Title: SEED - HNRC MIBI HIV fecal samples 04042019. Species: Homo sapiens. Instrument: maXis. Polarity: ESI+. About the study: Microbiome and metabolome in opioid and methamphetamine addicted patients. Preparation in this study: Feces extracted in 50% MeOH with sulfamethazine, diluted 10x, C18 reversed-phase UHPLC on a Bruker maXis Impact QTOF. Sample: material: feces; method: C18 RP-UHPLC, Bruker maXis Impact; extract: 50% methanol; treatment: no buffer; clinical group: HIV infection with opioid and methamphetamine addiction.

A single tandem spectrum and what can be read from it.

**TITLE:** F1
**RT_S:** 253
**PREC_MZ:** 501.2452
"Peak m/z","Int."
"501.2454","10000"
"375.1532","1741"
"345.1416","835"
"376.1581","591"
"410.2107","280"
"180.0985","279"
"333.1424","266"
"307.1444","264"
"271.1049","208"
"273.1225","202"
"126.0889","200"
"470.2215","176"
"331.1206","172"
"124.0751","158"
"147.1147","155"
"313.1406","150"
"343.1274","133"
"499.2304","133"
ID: Formula candidates: C22H38N4O7P+ (score 0.08, explains 96%). Small ions: 124.0751 C7H10NO+.
